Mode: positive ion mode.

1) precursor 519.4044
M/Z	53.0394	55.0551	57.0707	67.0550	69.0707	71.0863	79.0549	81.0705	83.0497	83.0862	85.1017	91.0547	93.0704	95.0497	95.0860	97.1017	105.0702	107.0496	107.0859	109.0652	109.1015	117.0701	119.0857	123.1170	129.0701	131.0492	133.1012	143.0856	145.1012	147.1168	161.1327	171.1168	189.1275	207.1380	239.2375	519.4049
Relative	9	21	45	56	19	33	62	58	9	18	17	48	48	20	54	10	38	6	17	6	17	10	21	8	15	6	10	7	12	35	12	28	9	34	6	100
ann	C4H5+	C4H7+	C4H9+	C5H7+	C5H9+	C5H11+	C6H7+	C6H9+	C5H7O+	C6H11+	C6H13+	C7H7+	C7H9+	C6H7O+	C7H11+	C7H13+	C8H9+	C7H7O+	C8H11+	C7H9O+	C8H13+	C9H9+	C9H11+	C9H15+	C10H9+	C9H7O+	C10H13+	C11H11+	C11H13+	C11H15+	C12H17+	C13H15+	C13H17O+	C13H19O2+	C16H31O+	C32H55O5+ (precursor)
Best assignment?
Ion formula probably C32H55O5+. Estimated probability 0.85. CE 27.5.

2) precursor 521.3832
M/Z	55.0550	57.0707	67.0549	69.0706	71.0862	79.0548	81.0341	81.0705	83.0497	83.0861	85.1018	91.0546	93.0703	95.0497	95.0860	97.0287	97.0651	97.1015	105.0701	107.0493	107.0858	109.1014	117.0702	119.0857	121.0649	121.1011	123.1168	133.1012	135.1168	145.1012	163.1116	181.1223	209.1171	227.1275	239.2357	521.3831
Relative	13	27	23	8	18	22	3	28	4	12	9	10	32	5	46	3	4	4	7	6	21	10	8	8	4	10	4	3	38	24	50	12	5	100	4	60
ann	C4H7+	C4H9+	C5H7+	C5H9+	C5H11+	C6H7+	-	C6H9+	C5H7O+	C6H11+	C6H13+	C7H7+	C7H9+	C6H7O+	C7H11+	-	-	-	C8H9+	C7H7O+	C8H11+	C8H13+	C9H9+	C9H11+	C8H9O+	C9H13+	-	-	C10H15+	C11H13+	C11H15O+	C11H17O2+	C12H17O3+	C12H19O4+	-	C31H53O6+ (precursor)
Best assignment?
Ion formula probably C31H53O6+. Estimated probability 0.81. CE 27.5.

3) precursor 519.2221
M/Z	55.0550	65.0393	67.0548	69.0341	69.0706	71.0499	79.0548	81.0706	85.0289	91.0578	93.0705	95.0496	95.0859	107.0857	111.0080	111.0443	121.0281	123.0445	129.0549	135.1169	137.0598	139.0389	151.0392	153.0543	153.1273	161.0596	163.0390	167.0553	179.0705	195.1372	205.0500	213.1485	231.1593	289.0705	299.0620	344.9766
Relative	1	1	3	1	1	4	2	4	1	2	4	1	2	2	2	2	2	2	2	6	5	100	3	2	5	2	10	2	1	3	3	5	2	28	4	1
ann	-	-	-	-	-	-	-	-	-	-	-	-	-	-	-	-	-	-	-	C10H15+	C8H9O2+	C7H7O3+	-	-	C10H17O+	-	C9H7O3+	-	-	-	-	C12H21O3+	-	C15H13O6+	-	-
Annotation?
Likely formula C27H34O10 ([M+H]+, ion C27H35O10+). Estimated probability 0.80. CE 27.5.

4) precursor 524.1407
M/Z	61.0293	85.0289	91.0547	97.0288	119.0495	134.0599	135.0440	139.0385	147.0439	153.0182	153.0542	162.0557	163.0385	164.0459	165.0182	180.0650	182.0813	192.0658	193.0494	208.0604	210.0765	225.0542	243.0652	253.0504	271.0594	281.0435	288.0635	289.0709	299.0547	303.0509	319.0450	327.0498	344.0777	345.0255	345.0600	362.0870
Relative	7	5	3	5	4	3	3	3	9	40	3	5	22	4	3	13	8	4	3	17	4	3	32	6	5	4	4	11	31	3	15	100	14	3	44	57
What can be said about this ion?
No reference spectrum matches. No confident formula. Neutral losses: C6H12O6 to 344.0777. Small ions: 85.0289 C4H5O2+. CE 27.5.

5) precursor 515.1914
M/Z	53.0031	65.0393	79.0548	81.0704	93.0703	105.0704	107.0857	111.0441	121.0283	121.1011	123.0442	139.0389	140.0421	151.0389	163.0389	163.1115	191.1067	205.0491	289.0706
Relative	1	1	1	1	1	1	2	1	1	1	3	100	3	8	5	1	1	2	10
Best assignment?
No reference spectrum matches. Tentative formulas, best first: C27H31O10+ 0.87. Under C27H31O10+: fragments: 289.0706 C15H13O6+, 163.0389 C9H7O3+, 151.0389 C8H7O3+, 139.0389 C7H7O3+. CE 27.5.

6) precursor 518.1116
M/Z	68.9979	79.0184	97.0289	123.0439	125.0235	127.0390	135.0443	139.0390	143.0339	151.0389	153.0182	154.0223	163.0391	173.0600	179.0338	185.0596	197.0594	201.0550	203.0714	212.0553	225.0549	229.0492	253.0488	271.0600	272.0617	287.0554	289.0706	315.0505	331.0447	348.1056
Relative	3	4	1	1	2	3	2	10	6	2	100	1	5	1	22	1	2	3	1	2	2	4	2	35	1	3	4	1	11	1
ann	-	-	-	-	-	-	-	C7H7O3+	C6H7O4+	-	C7H5O4+	-	C9H7O3+	-	C9H7O4+	-	-	-	-	-	-	-	-	C15H11O5+	-	-	C15H13O6+	-	C16H11O8+ loss of C8H13NO2S	-
Annotation?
Ion formula probably C24H24NO10S+. Class: Flavonoids. Estimated probability 0.73. CE 27.5.

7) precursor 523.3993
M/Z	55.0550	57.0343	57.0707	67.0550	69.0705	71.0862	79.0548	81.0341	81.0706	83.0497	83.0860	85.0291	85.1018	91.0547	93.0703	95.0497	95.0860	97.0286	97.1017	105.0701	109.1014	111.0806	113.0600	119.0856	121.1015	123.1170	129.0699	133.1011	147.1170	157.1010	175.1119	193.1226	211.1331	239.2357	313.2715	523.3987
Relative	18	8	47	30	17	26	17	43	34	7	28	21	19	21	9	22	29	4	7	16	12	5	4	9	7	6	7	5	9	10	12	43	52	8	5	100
ann	C4H7+	C3H5O+	C4H9+	C5H7+	C5H9+	C5H11+	C6H7+	C5H5O+	C6H9+	C5H7O+	C6H11+	C4H5O2+	C6H13+	C7H7+	C7H9+	C6H7O+	C7H11+	C5H5O2+	C7H13+	C8H9+	C8H13+	C7H11O+	C6H9O2+	C9H11+	C9H13+	C9H15+	C10H9+	C10H13+	C11H15+	C12H13+	C12H15O+	C12H17O2+	C12H19O3+	-	-	C31H55O6+ (precursor)
Best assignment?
Ion formula probably C31H55O6+. Estimated probability 0.81. CE 27.5.

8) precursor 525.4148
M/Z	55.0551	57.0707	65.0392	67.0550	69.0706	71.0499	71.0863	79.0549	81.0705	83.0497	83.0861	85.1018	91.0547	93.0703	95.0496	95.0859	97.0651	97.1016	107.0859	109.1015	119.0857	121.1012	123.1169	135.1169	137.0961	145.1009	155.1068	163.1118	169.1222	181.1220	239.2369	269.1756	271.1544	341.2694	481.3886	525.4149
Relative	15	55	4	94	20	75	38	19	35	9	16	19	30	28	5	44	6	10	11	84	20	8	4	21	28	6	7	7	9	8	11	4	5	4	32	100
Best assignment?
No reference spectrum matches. No confident formula. Small ions: 169.1222 C10H17O2+, 163.1118 C11H15O+, 155.1068 C9H15O2+, 145.1009 C11H13+, 137.0961 C9H13O+, 135.1169 C10H15+, 121.1012 C9H13+, 119.0857 C9H11+, 109.1015 C8H13+, 107.0859 C8H11+, 97.1016 C7H13+, 97.0651 C6H9O+, 95.0859 C7H11+, 93.0703 C7H9+, 91.0547 C7H7+. Commonly read as 91.0547 (benzyl or tropylium), though other structures fit. CE 27.5.

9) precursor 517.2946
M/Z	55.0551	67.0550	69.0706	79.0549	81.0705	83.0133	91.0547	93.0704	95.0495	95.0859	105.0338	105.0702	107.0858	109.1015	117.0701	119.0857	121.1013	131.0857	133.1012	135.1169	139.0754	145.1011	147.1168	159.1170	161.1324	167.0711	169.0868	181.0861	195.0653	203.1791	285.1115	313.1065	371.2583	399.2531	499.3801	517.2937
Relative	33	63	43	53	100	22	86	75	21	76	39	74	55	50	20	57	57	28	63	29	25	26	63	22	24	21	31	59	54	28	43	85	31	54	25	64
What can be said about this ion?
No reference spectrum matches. No confident formula. Small ions: 161.1324 C12H17+, 159.1170 C12H15+, 147.1168 C11H15+, 145.1011 C11H13+, 139.0754 C8H11O2+, 135.1169 C10H15+, 133.1012 C10H13+, 131.0857 C10H11+, 121.1013 C9H13+, 119.0857 C9H11+, 117.0701 C9H9+, 109.1015 C8H13+, 107.0858 C8H11+, 105.0702 C8H9+, 95.0859 C7H11+, 95.0495 C6H7O+, 93.0704 C7H9+, 91.0547 C7H7+. Commonly read as 91.0547 (benzyl or tropylium), though other structures fit. CE 27.5.

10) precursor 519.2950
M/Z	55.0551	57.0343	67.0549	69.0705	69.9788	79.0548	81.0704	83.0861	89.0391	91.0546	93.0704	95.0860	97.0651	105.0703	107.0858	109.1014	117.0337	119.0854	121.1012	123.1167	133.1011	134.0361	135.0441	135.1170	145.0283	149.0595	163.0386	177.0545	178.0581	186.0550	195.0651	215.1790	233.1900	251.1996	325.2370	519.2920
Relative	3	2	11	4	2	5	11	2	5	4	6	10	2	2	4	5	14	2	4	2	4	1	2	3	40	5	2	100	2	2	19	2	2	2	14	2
ann	-	-	C5H7+	-	-	C6H7+	C6H9+	-	C7H5+	C7H7+	C7H9+	C7H11+	-	-	-	C8H13+	C8H5O+	-	C9H13+	-	-	-	-	-	C9H5O2+	C9H9O2+	-	C10H9O3+	-	-	C10H11O4+	-	-	-	C19H33O4+ loss of C10H10O4	C29H43O8+ (precursor)
Best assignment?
Ion formula probably C29H43O8+. Estimated probability 0.78. CE 27.5.

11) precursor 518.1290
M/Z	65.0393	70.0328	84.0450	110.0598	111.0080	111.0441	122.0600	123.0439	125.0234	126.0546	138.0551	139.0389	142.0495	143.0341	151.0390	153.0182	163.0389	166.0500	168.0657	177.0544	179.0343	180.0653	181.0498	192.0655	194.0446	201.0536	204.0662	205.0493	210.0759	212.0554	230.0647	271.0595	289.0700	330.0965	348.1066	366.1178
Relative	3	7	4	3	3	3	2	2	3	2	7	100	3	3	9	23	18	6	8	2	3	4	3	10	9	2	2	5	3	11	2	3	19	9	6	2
ann	-	-	C4H6NO+	-	-	-	-	-	-	-	C7H8NO2+	C7H7O3+	-	-	C8H7O3+	C7H5O4+	C9H7O3+	C8H8NO3+	C8H10NO3+	-	-	-	-	C10H10NO3+	C9H8NO4+	-	-	C11H9O4+	-	C9H10NO5+	-	-	C15H13O6+	C17H16NO6+ loss of C7H8O6	-	-
Best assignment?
Likely formula C24H23NO12 ([M+H]+, ion C24H24NO12+). Estimated probability 0.74. CE 27.5.

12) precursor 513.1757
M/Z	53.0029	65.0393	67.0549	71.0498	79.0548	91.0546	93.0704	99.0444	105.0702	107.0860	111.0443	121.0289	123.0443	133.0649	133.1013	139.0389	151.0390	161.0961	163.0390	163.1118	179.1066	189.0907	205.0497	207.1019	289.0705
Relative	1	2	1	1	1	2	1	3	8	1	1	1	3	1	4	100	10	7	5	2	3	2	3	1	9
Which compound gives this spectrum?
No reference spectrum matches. Tentative formulas, best first: C27H29O10+ 0.84. Under C27H29O10+: fragment formulas: 289.0705 C15H13O6+, 163.0390 C9H7O3+, 161.0961 C11H13O+, 151.0390 C8H7O3+, 139.0389 C7H7O3+, 133.1013 C10H13+, 105.0702 C8H9+. CE 27.5.

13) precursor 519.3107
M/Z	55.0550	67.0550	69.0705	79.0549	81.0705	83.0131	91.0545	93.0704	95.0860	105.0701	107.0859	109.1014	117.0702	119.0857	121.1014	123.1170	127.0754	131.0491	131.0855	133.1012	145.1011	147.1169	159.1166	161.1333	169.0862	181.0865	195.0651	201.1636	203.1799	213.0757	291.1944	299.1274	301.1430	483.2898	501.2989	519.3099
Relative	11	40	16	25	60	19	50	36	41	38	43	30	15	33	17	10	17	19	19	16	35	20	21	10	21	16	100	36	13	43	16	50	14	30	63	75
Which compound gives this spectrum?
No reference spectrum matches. No confident formula. Neutral losses: 2 H2O to 483.2898. Small ions: 169.0862 C9H13O3+, 159.1166 C12H15+, 147.1169 C11H15+, 145.1011 C11H13+, 133.1012 C10H13+, 131.0855 C10H11+, 127.0754 C7H11O2+, 123.1170 C9H15+, 121.1014 C9H13+, 119.0857 C9H11+, 117.0702 C9H9+, 109.1014 C8H13+, 107.0859 C8H11+, 105.0701 C8H9+, 95.0860 C7H11+, 93.0704 C7H9+, 91.0545 C7H7+, 83.0131 C4H3O2+. Commonly read as 91.0545 (benzyl or tropylium), though other structures fit. CE 27.5.

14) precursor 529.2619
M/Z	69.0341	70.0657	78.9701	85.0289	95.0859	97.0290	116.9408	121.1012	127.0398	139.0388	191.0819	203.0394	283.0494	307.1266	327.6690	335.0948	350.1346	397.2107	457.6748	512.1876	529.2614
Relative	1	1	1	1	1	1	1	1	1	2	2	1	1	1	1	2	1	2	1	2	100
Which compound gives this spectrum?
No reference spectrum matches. No confident formula. Small ions: 139.0388 C7H7O3+, 121.1012 C9H13+, 95.0859 C7H11+, 85.0289 C4H5O2+. CE 27.5.

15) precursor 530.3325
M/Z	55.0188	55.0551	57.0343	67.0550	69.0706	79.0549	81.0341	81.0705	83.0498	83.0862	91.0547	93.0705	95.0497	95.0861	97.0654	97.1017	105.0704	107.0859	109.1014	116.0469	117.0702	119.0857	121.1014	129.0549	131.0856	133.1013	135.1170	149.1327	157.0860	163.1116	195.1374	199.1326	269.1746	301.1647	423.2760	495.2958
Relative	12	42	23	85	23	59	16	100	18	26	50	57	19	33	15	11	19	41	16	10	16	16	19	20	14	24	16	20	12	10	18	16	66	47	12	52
ann	C3H3O+	C4H7+	C3H5O+	C5H7+	C5H9+	C6H7+	C5H5O+	C6H9+	C5H7O+	C6H11+	C7H7+	C7H9+	C6H7O+	C7H11+	C6H9O+	C7H13+	C8H9+	C8H11+	C8H13+	-	C9H9+	C9H11+	C9H13+	C6H9O3+	C10H11+	C10H13+	C10H15+	C11H17+	C8H13O3+	C11H15O+	C12H19O2+	C11H19O3+	C15H25O4+	C15H25O6+	-	C27H43O8+ loss of H2O + NH3
Best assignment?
Likely formula C27H44O9 ([M+NH4]+, ion C27H48NO9+). Estimated probability 0.80. CE 27.5.

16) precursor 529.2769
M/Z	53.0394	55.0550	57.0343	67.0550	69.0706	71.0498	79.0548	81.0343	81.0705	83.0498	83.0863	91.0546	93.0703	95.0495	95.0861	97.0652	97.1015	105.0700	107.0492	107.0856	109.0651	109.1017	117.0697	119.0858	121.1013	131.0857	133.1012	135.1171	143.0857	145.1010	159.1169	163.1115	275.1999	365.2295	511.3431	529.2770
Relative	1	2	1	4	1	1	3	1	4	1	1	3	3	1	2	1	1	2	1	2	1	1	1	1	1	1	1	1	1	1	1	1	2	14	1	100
ann	-	C4H7+	C3H5O+	C5H7+	C5H9+	-	C6H7+	C5H5O+	C6H9+	C5H7O+	C6H11+	C7H7+	C7H9+	C6H7O+	C7H11+	C6H9O+	C7H13+	C8H9+	C7H7O+	C8H11+	-	C8H13+	C9H9+	C9H11+	C9H13+	C10H11+	C10H13+	C10H15+	C11H11+	C11H13+	C12H15+	C11H15O+	C18H27O2+	C19H34NaO5+ loss of C9H8O3	-	C28H42NaO8+ (precursor)
Identity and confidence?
Ion formula probably C28H42NaO8+. Estimated probability 0.63. CE 27.5.

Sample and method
Study organism: Morella rubra
Instrument: Q Exactive
Study: Reference metabolome of Morella rubra, several tissues, redundant spectra removed
